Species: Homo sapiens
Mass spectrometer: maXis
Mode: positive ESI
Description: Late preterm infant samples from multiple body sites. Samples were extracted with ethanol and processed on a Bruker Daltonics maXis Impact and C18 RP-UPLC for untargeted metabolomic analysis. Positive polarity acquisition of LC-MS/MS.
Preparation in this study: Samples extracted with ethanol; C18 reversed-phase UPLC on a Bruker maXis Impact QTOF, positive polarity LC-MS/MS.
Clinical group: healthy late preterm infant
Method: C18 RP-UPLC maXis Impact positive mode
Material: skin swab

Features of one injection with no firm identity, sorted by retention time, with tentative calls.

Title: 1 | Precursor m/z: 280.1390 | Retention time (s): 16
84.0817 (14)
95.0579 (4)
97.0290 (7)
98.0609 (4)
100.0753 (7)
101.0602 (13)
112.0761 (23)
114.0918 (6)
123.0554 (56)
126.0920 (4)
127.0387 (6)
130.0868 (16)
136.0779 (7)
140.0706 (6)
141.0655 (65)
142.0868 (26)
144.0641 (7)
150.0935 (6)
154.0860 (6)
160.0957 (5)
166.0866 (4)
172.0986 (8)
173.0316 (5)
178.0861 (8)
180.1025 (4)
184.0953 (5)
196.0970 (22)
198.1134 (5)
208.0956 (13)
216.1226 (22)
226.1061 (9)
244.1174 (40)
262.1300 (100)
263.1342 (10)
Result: C11H22NO7+; most likely C11H21NO7 as [M+H]+. No structure assigned. Estimated probability 0.79.
Peaks: 262.1300 = C11H20NO6+ (H2O lost); 244.1174 = C11H18NO5+ (2 H2O lost); 226.1061 = C11H16NO4+ (3 H2O lost); 216.1226 = C10H18NO4+ (CH2O2 + H2O lost); 208.0956 = C11H14NO3+ (H8O4 lost); 198.1134 = C10H16NO3+ (CH6O4 lost); 196.0970 = C10H14NO3+ (CH8O4 lost); 184.0953 = C9H14NO3+ (C2H8O4 lost); 180.1025 = C10H14NO2+ (CH8O5 lost); 178.0861 = C10H12NO2+ (CH10O5 lost); 172.0986 = C8H14NO3+ (C3H8O4 lost); 166.0866 = C9H12NO2+ (C2H10O5 lost); 160.0957 = C7H14NO3+ (C4H8O4 lost); 154.0860 = C8H12NO2+ (C3H10O5 lost); 144.0641 = C6H10NO3+ (C5H12O4 lost); 142.0868 = C7H12NO2+ (C4H10O5 lost); 140.0706 = C7H10NO2+ (C4H12O5 lost); 130.0868 = C6H12NO2+ (C5H10O5 lost); 127.0387 = C6H7O3+ (C5H15NO4 lost); 126.0920 = C7H12NO+ (C4H10O6 lost); 114.0918 = C6H12NO+ (C5H10O6 lost); 112.0761 = C6H10NO+ (C5H12O6 lost); 101.0602 = C5H9O2+ (C6H13NO5 lost); 100.0753 = C5H10NO+ (C6H12O6 lost); 98.0609 = C5H8NO+ (C6H14O6 lost); 97.0290 = C5H5O2+ (C6H17NO5 lost); 84.0817 = C5H10N+ (C6H12O7 lost)

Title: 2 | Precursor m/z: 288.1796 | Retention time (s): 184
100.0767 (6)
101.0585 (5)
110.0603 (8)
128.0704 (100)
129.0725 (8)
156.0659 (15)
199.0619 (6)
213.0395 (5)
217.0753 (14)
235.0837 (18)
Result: Best ion formula, uncertain: C14H26NO5+. A better scan would help confirm this. Estimated probability 0.85.
Peaks: 156.0659 = C7H10NO3+ (C7H16O2 lost); 128.0704 = C6H10NO2+ (C8H16O3 lost); 110.0603 = C6H8NO+ (C8H18O4 lost); 101.0585 = C5H9O2+ (C9H17NO3 lost); 100.0767 = C5H10NO+ (C9H16O4 lost)
Ranked candidates for C14H25NO5 [M+H]+: CC(C)(C)OC(=O)N1CCCC(C(=O)OCCCO)C1 (in silico), p=0.06; COCCOC(=O)C1CCCN(C(=O)OC(C)(C)C)C1 (in silico), p=0.04; not listed, p=0.90

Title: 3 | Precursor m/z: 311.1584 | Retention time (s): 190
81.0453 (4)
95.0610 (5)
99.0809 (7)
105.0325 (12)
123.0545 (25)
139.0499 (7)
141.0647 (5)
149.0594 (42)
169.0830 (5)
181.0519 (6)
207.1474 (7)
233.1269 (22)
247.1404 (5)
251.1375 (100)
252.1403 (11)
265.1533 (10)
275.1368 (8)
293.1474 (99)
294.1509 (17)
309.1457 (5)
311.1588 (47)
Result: C15H23N2O5+; most likely C15H22N2O5 as [M+H]+. No structure assigned. Estimated probability 0.71.
Peaks: 311.1588 = C15H23N2O5+ (precursor); 293.1474 = C15H21N2O4+ (H2O lost); 275.1368 = C15H19N2O3+ (2 H2O lost); 265.1533 = C14H21N2O3+ (CH2O2 lost); 251.1375 = C13H19N2O3+ (C2H4O2 lost); 233.1269 = C13H17N2O2+ (C2H6O3 lost); 207.1474 = C12H19N2O+ (C3H4O4 lost); 169.0830 = C4H13N2O5+ (C11H10 lost); 149.0594 = C9H9O2+ (C6H14N2O3 lost); 141.0647 = C6H9N2O2+ (C9H14O3 lost); 139.0499 = C6H7N2O2+ (C9H16O3 lost); 123.0545 = C6H7N2O+ (C9H16O4 lost); 105.0325 = C7H5O+; 99.0809 = C6H11O+; 95.0610 = C5H7N2+; 81.0453 = C4H5N2+

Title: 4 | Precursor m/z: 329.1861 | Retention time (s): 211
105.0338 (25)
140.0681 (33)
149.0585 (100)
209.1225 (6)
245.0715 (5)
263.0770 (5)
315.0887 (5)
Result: Best ion formula, uncertain: C19H25N2O3+. Estimated probability 0.70.
Peaks: 149.0585 = C9H9O2+ (C10H16N2O lost); 105.0338 = C7H5O+

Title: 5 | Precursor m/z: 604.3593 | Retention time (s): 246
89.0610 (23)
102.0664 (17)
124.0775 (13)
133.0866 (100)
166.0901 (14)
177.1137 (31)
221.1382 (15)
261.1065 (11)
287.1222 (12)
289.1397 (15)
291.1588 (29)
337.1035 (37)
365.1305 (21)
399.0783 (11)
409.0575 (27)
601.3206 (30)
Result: Fragments with one fitting formula: 124.0775 C7H10NO+, 89.0610 C4H9O2+. Possible markers: 89.0610 (polyethylene glycol unit).

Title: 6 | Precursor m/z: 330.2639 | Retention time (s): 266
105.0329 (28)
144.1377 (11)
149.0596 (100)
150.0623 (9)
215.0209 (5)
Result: Best ion formula, uncertain: C18H36NO4+. Estimated probability 0.50.
Peaks: 149.0596 = C9H9O2+ (C9H27NO2 lost); 144.1377 = C8H18NO+ (C10H18O3 lost); 105.0329 = C7H5O+

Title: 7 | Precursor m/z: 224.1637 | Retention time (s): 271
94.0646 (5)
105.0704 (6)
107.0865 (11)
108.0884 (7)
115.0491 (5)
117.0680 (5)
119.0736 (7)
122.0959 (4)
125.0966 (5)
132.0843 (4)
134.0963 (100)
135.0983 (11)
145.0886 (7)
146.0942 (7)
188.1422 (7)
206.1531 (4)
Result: C13H22NO2+; most likely C13H21NO2 as [M+H]+. No structure assigned. A better scan would help confirm this. Estimated probability 0.84.
Peaks: 206.1531 = C13H20NO+ (H2O lost); 188.1422 = C13H18N+ (2 H2O lost); 134.0963 = C9H12N+ (C4H10O2 lost); 125.0966 = C8H13O+ (C5H9NO lost); 122.0959 = C8H12N+ (C5H10O2 lost); 117.0680 = C9H9+ (C4H13NO2 lost); 107.0865 = C8H11+ (C5H11NO2 lost); 105.0704 = C8H9+ (C5H13NO2 lost); 94.0646 = C6H8N+ (C7H14O2 lost)

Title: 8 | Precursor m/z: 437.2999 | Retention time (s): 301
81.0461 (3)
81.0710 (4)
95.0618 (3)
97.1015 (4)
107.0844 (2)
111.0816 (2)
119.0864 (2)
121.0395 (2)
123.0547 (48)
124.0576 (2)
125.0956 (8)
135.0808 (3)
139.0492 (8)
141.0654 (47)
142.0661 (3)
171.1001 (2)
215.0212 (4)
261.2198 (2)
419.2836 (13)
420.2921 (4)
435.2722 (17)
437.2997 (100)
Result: Fragments with one fitting formula: 97.1015 C7H13+, 95.0618 C5H7N2+, 81.0710 C6H9+, 81.0461 C4H5N2+.

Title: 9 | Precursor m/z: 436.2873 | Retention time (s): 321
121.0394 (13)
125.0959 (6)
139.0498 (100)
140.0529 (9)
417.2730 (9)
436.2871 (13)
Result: Best ion formula, uncertain: C26H39NNaO3+. Another ion of the same compound would help confirm this. Some main peaks are unassigned, so the spectrum may be mixed.

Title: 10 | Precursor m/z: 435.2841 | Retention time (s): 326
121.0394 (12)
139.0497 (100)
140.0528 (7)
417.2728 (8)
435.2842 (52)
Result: C24H39N2O5+; most likely C24H38N2O5 as [M+H]+. No structure assigned. Estimated probability 0.82.
Peaks: 435.2842 = C24H39N2O5+ (precursor); 417.2728 = C24H37N2O4+ (H2O lost); 139.0497 = C6H7N2O2+; 121.0394 = C6H5N2O+
Ranked candidates for C24H38N2O5 [M+H]+: O=C(O)CCCCCCCCCCCCCCCCC(=O)Nc1ncccc1C(=O)O (in silico), p=0.11; not listed, p=0.89

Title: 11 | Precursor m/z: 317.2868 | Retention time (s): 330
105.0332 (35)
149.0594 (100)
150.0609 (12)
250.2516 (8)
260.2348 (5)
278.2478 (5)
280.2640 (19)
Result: Best ion formula, uncertain: C18H38NO3+. What was isolated is the M+1 isotope of that ion.

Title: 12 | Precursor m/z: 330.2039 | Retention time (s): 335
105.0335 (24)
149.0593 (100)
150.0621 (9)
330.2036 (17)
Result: C18H29NNaO3+; most likely C18H29NO3 as [M+Na]+. No structure assigned. Another ion of the same compound would help confirm this. Estimated probability 0.73.
Peaks: 330.2036 = C18H29NNaO3+ (precursor); 149.0593 = C9H9O2+ (C9H20NNaO lost); 105.0335 = C7H5O+

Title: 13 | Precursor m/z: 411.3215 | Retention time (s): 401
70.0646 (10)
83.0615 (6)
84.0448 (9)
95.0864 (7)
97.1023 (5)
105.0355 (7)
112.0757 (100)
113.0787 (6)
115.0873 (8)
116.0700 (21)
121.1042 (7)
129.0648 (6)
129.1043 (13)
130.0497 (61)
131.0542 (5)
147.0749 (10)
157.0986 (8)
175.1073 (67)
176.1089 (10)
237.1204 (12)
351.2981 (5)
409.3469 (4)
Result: Tentatively the lipid FA 18:1 amide of glutamine (C23H42N2O4, [M+H]+). Estimated probability 0.53.
Peaks: 351.2981 = C21H39N2O2+ (C2H4O2 lost); 175.1073 = C7H15N2O3+; 157.0986 = C7H13N2O2+; 147.0749 = C5H11N2O3+; 130.0497 = C5H8NO3+; 129.0648 = C5H9N2O2+; 116.0700 = C5H10NO2+; 115.0873 = C5H11N2O+; 112.0757 = C6H10NO+; 97.1023 = C7H13+; 95.0864 = C7H11+; 84.0448 = C4H6NO+; 83.0615 = C4H7N2+; 70.0646 = C4H8N+

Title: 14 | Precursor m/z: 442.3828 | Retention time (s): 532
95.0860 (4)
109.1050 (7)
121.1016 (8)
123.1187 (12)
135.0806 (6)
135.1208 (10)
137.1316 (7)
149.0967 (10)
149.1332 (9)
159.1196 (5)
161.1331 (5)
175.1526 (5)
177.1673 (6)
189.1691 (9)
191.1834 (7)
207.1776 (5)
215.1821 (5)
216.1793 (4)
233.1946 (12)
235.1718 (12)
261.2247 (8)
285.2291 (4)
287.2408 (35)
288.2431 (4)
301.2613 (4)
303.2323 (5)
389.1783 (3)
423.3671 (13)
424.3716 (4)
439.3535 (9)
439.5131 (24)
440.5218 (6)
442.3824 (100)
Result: Fragments with one fitting formula: 149.1332 C11H17+, 123.1187 C9H15+.

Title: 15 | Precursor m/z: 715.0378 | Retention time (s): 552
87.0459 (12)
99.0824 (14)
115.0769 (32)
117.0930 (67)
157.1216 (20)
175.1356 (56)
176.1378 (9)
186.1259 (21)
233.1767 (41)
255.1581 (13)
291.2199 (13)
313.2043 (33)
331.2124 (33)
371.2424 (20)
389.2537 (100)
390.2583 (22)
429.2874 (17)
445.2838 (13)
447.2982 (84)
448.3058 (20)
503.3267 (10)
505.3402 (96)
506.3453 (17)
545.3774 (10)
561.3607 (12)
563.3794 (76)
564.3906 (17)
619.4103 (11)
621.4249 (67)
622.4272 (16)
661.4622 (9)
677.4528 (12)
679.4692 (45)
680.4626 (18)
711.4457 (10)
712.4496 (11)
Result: Fragments with one fitting formula: 99.0824 C6H11O+, 87.0459 C4H7O2+.

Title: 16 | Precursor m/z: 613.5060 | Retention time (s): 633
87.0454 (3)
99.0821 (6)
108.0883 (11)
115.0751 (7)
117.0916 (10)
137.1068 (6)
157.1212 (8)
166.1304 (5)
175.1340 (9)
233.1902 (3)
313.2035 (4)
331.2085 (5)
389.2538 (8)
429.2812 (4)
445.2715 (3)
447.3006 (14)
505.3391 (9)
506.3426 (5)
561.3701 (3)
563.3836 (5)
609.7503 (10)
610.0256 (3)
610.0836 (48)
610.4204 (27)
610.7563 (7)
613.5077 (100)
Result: Fragments with one fitting formula: 99.0821 C6H11O+, 87.0454 C4H7O2+.
